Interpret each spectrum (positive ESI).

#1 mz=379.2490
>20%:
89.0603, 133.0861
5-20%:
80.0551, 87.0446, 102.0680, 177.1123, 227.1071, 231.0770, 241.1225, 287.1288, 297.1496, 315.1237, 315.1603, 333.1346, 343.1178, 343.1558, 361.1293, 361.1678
Best ion formula, uncertain: C22H35O5+. Confidence 0.76. RT = 298 s.
Peak formulas, by exact mass: 87.0446 C4H7O2+

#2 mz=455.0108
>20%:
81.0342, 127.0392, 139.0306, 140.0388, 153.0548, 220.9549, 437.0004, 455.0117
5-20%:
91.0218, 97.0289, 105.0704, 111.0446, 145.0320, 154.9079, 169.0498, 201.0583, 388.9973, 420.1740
Neutral losses: H2O to 437.0004. Low-mass fragments fit 169.0498 C8H9O4+, 153.0548 C8H9O3+, 127.0392 C6H7O3+, 111.0446 C6H7O2+, 105.0704 C8H9+, 97.0289 C5H5O2+. RT = 327 s

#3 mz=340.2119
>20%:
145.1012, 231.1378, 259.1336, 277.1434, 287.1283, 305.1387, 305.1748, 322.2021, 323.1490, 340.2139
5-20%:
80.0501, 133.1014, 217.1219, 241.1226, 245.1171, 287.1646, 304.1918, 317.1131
Best ion formula, uncertain: C18H30NO5+. Confidence 0.89. RT = 366 s.
Peak formulas, by exact mass: 133.1014 C10H13+; 231.1378 C15H19O2+ (C3H11NO3 lost); 241.1226 C16H17O2+ (C2H13NO3 lost); 245.1171 C15H17O3+ (C3H13NO2 lost); 259.1336 C16H19O3+ (C2H11NO2 lost); 277.1434 C16H21O4+ (C2H9NO lost); 287.1646 C18H23O3+ (2 H2O + NH3 lost); 304.1918 C18H26NO3+ (2 H2O lost); 305.1748 C18H25O4+ (H2O + NH3 lost); 322.2021 C18H28NO4+ (H2O lost); 340.2139 C18H30NO5+ (precursor)

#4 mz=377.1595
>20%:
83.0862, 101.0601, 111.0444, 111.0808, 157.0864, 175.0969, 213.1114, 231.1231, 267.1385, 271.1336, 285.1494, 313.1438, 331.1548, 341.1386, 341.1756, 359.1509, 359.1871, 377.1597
C20H25O7+; most likely C20H24O7 as [M+H]+. No structure assigned. Confidence 0.71. RT = 355 s.
Structure candidates for C20H24O7 [M+H]+, most likely first: Ailanthone, C=C1C(O)C2(O)OCC34C(CC5C(C)=CC(=O)C(O)C5(C)C23)OC(=O)CC14 (44%); Shinjudilactone, CC1=CC(=O)C(O)C2(C)C1CC1OC(=O)CC3C(C)C4(O)C(=O)OCC13C42 (7%); CC1C(=O)OC2CC34C5CC(C(C)(C)C)C36CC(=O)OC6OC4(C(=O)O5)C21 (7%); CC12C3CCCC1C1(C)CC4(C5=CC(O)OC5=O)OC(C2OC3=O)C1(C)O4 (4%); other (38%)
Peak formulas, by exact mass: 83.0862 C6H11+; 101.0601 C5H9O2+; 111.0444 C6H7O2+; 111.0808 C7H11O+; 157.0864 C8H13O3+; 175.0969 C8H15O4+; 231.1231 C11H19O5+ (C9H6O2 lost); 267.1385 C18H19O2+ (C2H6O5 lost); 271.1336 C17H19O3+ (C3H6O4 lost); 285.1494 C18H21O3+ (C2H4O4 lost); 313.1438 C19H21O4+ (CH2O2 + H2O lost); 331.1548 C19H23O5+ (CH2O2 lost); 341.1386 C20H21O5+ (2 H2O lost); 377.1597 C20H25O7+ (precursor)

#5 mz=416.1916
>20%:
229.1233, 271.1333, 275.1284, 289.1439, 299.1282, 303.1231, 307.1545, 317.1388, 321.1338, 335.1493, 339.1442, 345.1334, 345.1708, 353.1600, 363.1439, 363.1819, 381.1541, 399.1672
C19H30NO9+; most likely C19H26O9 as [M+NH4]+. No structure assigned. Confidence 0.91. RT = 330 s.
Peak formulas, by exact mass: 271.1333 C17H19O3+ (C2H11NO6 lost); 275.1284 C16H19O4+ (C3H11NO5 lost); 289.1439 C17H21O4+ (C2H9NO5 lost); 299.1282 C18H19O4+ (CH11NO5 lost); 303.1231 C17H19O5+ (C2H11NO4 lost); 307.1545 C17H23O5+ (C2H7NO4 lost); 317.1388 C18H21O5+ (CH9NO4 lost); 321.1338 C17H21O6+ (C2H9NO3 lost); 335.1493 C18H23O6+ (CH7NO3 lost); 339.1442 C17H23O7+ (C2H7NO2 lost); 345.1334 C19H21O6+ (H9NO3 lost); 353.1600 C18H25O7+ (CH5NO2 lost); 363.1439 C19H23O7+ (2 H2O + NH3 lost)

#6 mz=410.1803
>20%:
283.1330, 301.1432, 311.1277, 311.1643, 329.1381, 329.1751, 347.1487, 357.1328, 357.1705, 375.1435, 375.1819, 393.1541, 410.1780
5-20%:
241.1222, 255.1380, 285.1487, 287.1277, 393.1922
C20H28NO8+; most likely C20H24O8 as [M+NH4]+. No structure assigned. RT = 344 s

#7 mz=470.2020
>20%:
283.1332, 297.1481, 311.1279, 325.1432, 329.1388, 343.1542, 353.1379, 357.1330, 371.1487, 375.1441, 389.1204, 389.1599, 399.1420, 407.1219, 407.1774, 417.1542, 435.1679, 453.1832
C22H32NO10+; most likely C22H28O10 as [M+NH4]+. No structure assigned. RT = 293 s

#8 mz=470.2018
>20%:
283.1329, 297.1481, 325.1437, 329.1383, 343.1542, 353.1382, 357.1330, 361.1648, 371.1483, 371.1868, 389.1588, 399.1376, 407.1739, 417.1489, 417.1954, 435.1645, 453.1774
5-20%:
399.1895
C22H32NO10+; most likely C22H28O10 as [M+NH4]+. No structure assigned. RT = 319 s

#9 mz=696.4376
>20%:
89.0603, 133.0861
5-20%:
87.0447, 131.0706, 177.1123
Likely HO-PEG15-OH, OCCOCCOCCOCCOCCOCCOCCOCCOCCOCCOCCOCCOCCOCCOCCO (C30H62O16, [M+NH4]+). Confidence 0.89. RT = 290 s.
Structure candidates for C30H62O16 [M+NH4]+, most likely first: HO-PEG15-OH, OCCOCCOCCOCCOCCOCCOCCOCCOCCOCCOCCOCCOCCOCCOCCO (89%); other (11%)
Peak formulas, by exact mass: 87.0447 C4H7O2+; 89.0603 C4H9O2+ from *CCOCCO; 131.0706 C6H11O3+; 133.0861 C6H13O3+ from *CCOCCOCCO; 177.1123 C8H17O4+ from *CCOCCOCCOCCO

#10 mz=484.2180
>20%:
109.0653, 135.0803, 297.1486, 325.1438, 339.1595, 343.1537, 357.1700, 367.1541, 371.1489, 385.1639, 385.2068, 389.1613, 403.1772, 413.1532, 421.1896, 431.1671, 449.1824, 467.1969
C23H34NO10+; most likely C23H30O10 as [M+NH4]+. No structure assigned. Confidence 0.87. RT = 342 s.
Peak formulas, by exact mass: 109.0653 C7H9O+; 135.0803 C9H11O+; 325.1438 C20H21O4+ (C3H13NO6 lost); 339.1595 C21H23O4+ (C2H11NO6 lost); 357.1700 C21H25O5+ (C2H9NO5 lost); 367.1541 C22H23O5+ (CH11NO5 lost); 371.1489 C21H23O6+ (C2H11NO4 lost); 389.1613 C21H25O7+ (C2H9NO3 lost); 403.1772 C22H27O7+ (CH7NO3 lost); 449.1824 C23H29O9+ (H2O + NH3 lost)

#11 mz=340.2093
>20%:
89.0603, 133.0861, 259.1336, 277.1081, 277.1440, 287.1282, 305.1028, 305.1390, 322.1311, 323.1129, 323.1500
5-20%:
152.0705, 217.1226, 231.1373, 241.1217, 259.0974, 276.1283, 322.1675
Low-mass fragments fit 133.0861 C6H13O3+, 89.0603 C4H9O2+. RT = 293 s

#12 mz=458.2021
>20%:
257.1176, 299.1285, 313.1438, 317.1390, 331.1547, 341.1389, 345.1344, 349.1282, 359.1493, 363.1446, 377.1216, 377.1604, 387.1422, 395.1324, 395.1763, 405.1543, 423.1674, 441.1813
C21H32NO10+; most likely C21H28O10 as [M+NH4]+. No structure assigned. Confidence 0.97. RT = 308 s.
Peak formulas, by exact mass: 299.1285 C18H19O4+ (C3H13NO6 lost); 313.1438 C19H21O4+ (C2H11NO6 lost); 317.1390 C18H21O5+ (C3H11NO5 lost); 331.1547 C19H23O5+ (C2H9NO5 lost); 341.1389 C20H21O5+ (CH11NO5 lost); 345.1344 C19H21O6+ (C2H11NO4 lost); 349.1282 C18H21O7+ (C3H11NO3 lost); 359.1493 C20H23O6+ (CH9NO4 lost); 363.1446 C19H23O7+ (C2H9NO3 lost); 377.1604 C20H25O7+ (CH7NO3 lost); 405.1543 C21H25O8+ (2 H2O + NH3 lost)

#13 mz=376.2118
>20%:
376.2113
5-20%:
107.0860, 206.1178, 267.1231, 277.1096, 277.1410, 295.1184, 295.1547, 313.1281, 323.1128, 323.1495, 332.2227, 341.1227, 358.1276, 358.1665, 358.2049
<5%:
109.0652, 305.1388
C21H30NO5+; most likely C21H29NO5 as [M+H]+. No structure assigned. A better scan would help confirm this. Confidence 0.71. RT = 302 s.
Peak formulas, by exact mass: 107.0860 C8H11+; 109.0652 C7H9O+; 206.1178 C12H16NO2+ (C9H14O3 lost); 267.1231 C14H19O5+ (C7H11N lost); 295.1547 C16H23O5+ (C5H7N lost); 305.1388 C17H21O5+ (C4H9N lost); 332.2227 C20H30NO3+ (CO2 lost); 376.2113 C21H30NO5+ (precursor)

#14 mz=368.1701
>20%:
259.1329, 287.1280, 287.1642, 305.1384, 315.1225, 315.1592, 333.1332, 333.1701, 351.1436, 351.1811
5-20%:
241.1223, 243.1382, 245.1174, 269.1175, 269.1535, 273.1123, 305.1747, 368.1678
C18H26NO7+; most likely C18H22O7 as [M+NH4]+. No structure assigned. Confidence 0.98. RT = 346 s.
Peak formulas, by exact mass: 241.1223 C16H17O2+ (C2H9NO5 lost); 243.1382 C16H19O2+ (C2H7NO5 lost); 245.1174 C15H17O3+ (C3H9NO4 lost); 259.1329 C16H19O3+ (C2H7NO4 lost); 269.1175 C17H17O3+ (CH9NO4 lost); 273.1123 C16H17O4+ (C2H9NO3 lost); 287.1280 C17H19O4+ (CH7NO3 lost); 305.1384 C17H21O5+ (CH5NO2 lost); 315.1225 C18H19O5+ (2 H2O + NH3 lost); 333.1332 C18H21O6+ (H2O + NH3 lost); 368.1678 C18H26NO7+ (precursor)

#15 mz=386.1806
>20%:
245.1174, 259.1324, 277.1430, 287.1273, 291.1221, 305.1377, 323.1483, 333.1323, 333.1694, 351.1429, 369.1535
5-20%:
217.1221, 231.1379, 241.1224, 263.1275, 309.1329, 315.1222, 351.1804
C18H28NO8+; most likely C18H24O8 as [M+NH4]+. No structure assigned. RT = 325 s

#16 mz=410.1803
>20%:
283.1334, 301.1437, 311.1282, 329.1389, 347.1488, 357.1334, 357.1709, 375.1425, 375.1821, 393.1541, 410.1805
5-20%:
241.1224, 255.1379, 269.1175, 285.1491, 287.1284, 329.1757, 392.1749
C20H28NO8+; most likely C20H24O8 as [M+NH4]+. No structure assigned. Confidence 0.97. RT = 315 s.
Peak formulas, by exact mass: 241.1224 C16H17O2+ (C4H11NO6 lost); 255.1379 C17H19O2+ (C3H9NO6 lost); 269.1175 C17H17O3+ (C3H11NO5 lost); 283.1334 C18H19O3+ (C2H9NO5 lost); 285.1491 C18H21O3+ (C2H7NO5 lost); 287.1284 C17H19O4+ (C3H9NO4 lost); 301.1437 C18H21O4+ (C2H7NO4 lost); 311.1282 C19H19O4+ (CH9NO4 lost); 329.1389 C19H21O5+ (CH7NO3 lost); 347.1488 C19H23O6+ (CH5NO2 lost); 357.1334 C20H21O6+ (2 H2O + NH3 lost); 410.1805 C20H28NO8+ (precursor)

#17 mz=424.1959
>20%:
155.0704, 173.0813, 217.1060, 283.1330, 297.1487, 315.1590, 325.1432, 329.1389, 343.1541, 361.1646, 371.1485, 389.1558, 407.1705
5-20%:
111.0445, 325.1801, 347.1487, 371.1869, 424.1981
C21H30NO8+; most likely C21H26O8 as [M+NH4]+. No structure assigned. Confidence 0.94. RT = 345 s.
Peak formulas, by exact mass: 111.0445 C6H7O2+; 155.0704 C8H11O3+; 173.0813 C8H13O4+; 283.1330 C18H19O3+ (C3H11NO5 lost); 297.1487 C19H21O3+ (C2H9NO5 lost); 315.1590 C19H23O4+ (C2H7NO4 lost); 325.1432 C20H21O4+ (CH9NO4 lost); 329.1389 C19H21O5+ (C2H9NO3 lost); 343.1541 C20H23O5+ (CH7NO3 lost); 347.1487 C19H23O6+ (C2H7NO2 lost); 361.1646 C20H25O6+ (CH5NO2 lost); 407.1705 C21H27O8+ (NH3 lost); 424.1981 C21H30NO8+ (precursor)

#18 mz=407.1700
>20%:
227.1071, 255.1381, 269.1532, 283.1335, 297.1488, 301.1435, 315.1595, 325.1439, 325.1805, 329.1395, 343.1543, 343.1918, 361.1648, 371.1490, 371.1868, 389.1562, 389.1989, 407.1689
C21H27O8+; most likely C21H26O8 as [M+H]+. No structure assigned. Confidence 0.84. RT = 363 s.
Peak formulas, by exact mass: 227.1071 C15H15O2+ (C6H12O6 lost); 255.1381 C17H19O2+ (C4H8O6 lost); 283.1335 C18H19O3+ (C3H8O5 lost); 297.1488 C19H21O3+ (C2H6O5 lost); 301.1435 C18H21O4+ (C3H6O4 lost); 315.1595 C19H23O4+ (C2H4O4 lost); 325.1439 C20H21O4+ (CH6O4 lost); 329.1395 C19H21O5+ (C2H6O3 lost); 343.1543 C20H23O5+ (CH2O2 + H2O lost); 361.1648 C20H25O6+ (CH2O2 lost); 371.1490 C21H23O6+ (2 H2O lost); 407.1689 C21H27O8+ (precursor)

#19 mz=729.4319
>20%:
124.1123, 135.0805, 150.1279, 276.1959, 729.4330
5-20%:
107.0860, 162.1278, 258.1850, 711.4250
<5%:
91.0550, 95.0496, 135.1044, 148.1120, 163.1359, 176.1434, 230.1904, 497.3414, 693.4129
Best ion formula, uncertain: C40H61N2O10+. Confidence 0.56. RT = 357 s.
Peak formulas, by exact mass: 91.0550 C7H7+; 95.0496 C6H7O+; 107.0860 C8H11+; 124.1123 C8H14N+; 135.0805 C9H11O+; 148.1120 C10H14N+; 150.1279 C10H16N+; 162.1278 C11H16N+; 176.1434 C12H18N+; 230.1904 C16H24N+; 258.1850 C17H24NO+; 276.1959 C17H26NO2+; 693.4129 C40H57N2O8+ (2 H2O lost); 711.4250 C40H59N2O9+ (H2O lost); 729.4330 C40H61N2O10+ (precursor)

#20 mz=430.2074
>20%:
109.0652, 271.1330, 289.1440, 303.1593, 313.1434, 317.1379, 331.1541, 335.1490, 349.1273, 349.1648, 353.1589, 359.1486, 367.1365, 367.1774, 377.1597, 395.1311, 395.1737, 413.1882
C20H32NO9+; most likely C20H28O9 as [M+NH4]+. No structure assigned. Confidence 0.93. RT = 354 s.
Peak formulas, by exact mass: 109.0652 C7H9O+; 271.1330 C17H19O3+ (C3H13NO6 lost); 289.1440 C17H21O4+ (C3H11NO5 lost); 303.1593 C18H23O4+ (C2H9NO5 lost); 313.1434 C19H21O4+ (CH11NO5 lost); 331.1541 C19H23O5+ (CH9NO4 lost); 335.1490 C18H23O6+ (C2H9NO3 lost); 349.1648 C19H25O6+ (CH7NO3 lost); 377.1597 C20H25O7+ (2 H2O + NH3 lost)

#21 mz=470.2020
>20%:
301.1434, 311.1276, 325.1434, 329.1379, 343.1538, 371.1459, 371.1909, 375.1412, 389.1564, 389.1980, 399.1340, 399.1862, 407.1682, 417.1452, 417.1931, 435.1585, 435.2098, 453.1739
Composition C22H32NO10+; not identified further. A better scan would help confirm this. RT = 347 s

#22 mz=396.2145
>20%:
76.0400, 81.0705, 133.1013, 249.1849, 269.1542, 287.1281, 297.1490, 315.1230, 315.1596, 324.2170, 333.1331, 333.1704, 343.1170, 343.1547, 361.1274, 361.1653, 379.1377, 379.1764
Tentative formulas, best first: C17H35NO7P+ (score 0.36, explains 61%). Low-mass fragments fit 133.1013 C10H13+, 81.0705 C6H9+. RT = 348 s

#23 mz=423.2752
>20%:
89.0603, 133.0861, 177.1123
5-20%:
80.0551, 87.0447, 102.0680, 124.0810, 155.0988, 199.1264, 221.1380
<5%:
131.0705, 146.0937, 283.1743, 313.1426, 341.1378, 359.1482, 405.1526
Tentative formulas, best first: C24H39O6+ (score 0.12, explains 53%). Low-mass fragments fit 133.0861 C6H13O3+, 89.0603 C4H9O2+, 87.0447 C4H7O2+. RT = 312 s

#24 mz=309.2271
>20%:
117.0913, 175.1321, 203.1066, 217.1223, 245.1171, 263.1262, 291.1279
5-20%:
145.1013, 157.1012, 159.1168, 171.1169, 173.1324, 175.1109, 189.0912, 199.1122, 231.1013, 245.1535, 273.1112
C15H33O6+; most likely C15H32O6 as [M+H]+. No structure assigned. Much of the strong signal is not assigned to this ion. RT = 326 s

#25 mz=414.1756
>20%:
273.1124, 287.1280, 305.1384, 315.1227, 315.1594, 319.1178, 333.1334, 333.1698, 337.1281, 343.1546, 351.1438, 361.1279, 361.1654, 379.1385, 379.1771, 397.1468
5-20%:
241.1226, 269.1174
C19H28NO9+; most likely C19H24O9 as [M+NH4]+. No structure assigned. Confidence 0.97. RT = 297 s.
Peak formulas, by exact mass: 241.1226 C16H17O2+ (C3H11NO7 lost); 269.1174 C17H17O3+ (C2H11NO6 lost); 273.1124 C16H17O4+ (C3H11NO5 lost); 287.1280 C17H19O4+ (C2H9NO5 lost); 305.1384 C17H21O5+ (C2H7NO4 lost); 315.1227 C18H19O5+ (CH9NO4 lost); 319.1178 C17H19O6+ (C2H9NO3 lost); 333.1334 C18H21O6+ (CH7NO3 lost); 337.1281 C17H21O7+ (C2H7NO2 lost); 351.1438 C18H23O7+ (CH5NO2 lost)

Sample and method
Source given for the study: environmental samples
Instrument: Q Exactive
Preparation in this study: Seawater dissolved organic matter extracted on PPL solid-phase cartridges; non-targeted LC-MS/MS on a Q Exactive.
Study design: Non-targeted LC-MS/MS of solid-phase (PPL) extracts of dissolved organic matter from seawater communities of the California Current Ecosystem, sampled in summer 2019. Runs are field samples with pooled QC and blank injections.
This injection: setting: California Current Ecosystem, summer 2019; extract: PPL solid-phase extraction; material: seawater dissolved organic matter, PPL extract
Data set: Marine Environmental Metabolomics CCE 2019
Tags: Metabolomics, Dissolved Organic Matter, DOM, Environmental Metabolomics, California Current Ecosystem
